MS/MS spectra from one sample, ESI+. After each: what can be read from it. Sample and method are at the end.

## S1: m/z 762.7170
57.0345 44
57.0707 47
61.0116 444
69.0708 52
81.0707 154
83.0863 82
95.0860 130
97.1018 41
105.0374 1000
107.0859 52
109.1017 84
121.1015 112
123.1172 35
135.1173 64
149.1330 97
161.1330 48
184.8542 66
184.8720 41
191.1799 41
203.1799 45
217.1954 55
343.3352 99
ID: Small ions: 149.1330 C11H17+, 135.1173 C10H15+, 121.1015 C9H13+, 109.1017 C8H13+, 107.0859 C8H11+, 95.0860 C7H11+, 83.0863 C6H11+, 81.0707 C6H9+. No formula scored well. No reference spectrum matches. tR 42.2 min.

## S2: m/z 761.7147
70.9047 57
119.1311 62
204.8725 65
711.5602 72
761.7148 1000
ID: Tentative composition C48H98KO3+. Another ion of the same compound would help confirm this. tR 41.9 min.

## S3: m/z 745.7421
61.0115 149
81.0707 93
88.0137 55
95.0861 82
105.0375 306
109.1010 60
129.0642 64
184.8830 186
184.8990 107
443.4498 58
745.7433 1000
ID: Tentative composition C48H98NaO3+. Another ion of the same compound would help confirm this. tR 42.3 min.

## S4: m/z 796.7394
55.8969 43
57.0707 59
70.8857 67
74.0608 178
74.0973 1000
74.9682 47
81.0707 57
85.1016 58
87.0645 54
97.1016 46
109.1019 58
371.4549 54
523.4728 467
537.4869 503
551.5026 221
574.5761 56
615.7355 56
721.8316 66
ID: Composition C49H98NO6+; not identified further. tR 41.8 min.

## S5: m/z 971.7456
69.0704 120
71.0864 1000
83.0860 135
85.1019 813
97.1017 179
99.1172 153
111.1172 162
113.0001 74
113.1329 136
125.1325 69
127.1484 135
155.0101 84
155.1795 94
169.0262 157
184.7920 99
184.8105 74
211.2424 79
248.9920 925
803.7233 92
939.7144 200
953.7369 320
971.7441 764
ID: Neutral losses: H2O to 953.7369. Small ions: 127.1484 C9H19+, 113.1329 C8H17+, 111.1172 C8H15+, 99.1172 C7H15+, 97.1017 C7H13+, 85.1019 C6H13+, 83.0860 C6H11+, 69.0704 C5H9+. No formula scored well. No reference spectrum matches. tR 42.3 min.

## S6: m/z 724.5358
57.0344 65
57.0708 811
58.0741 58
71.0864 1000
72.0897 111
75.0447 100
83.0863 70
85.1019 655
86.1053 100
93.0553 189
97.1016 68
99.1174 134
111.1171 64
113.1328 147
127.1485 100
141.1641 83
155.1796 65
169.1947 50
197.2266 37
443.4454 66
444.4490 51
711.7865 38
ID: Small ions: 141.1641 C10H21+, 127.1485 C9H19+, 113.1328 C8H17+, 111.1171 C8H15+, 99.1174 C7H15+, 97.1016 C7H13+, 93.0553 C3H9O3+, 85.1019 C6H13+, 83.0863 C6H11+, 75.0447 C3H7O2+. No formula scored well. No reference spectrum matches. tR 41.9 min.

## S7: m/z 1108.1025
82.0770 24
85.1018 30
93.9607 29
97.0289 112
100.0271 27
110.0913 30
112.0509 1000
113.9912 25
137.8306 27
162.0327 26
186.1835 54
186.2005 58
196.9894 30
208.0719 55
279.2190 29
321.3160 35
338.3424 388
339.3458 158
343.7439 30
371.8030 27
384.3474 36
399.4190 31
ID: Small ions: 112.0509 C4H6N3O+, 97.0289 C5H5O2+. No formula scored well. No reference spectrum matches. tR 41.8 min.

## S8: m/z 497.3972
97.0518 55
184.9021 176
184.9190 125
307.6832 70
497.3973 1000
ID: Composition C31H54NaO3+; not identified further. Another ion of the same compound would help confirm this. tR 42.1 min.

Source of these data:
Source: Halapricum desulfurican
MS platform: Q Exactive
Study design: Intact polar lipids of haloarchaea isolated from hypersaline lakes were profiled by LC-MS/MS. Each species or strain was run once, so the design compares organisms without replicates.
Material: archaeal cells, intact polar lipids
Strain: HSR12-1
Title: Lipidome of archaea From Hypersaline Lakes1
Keywords: hypersaline lakes, lipids, archaea, sulfur-respiring haloarchaea
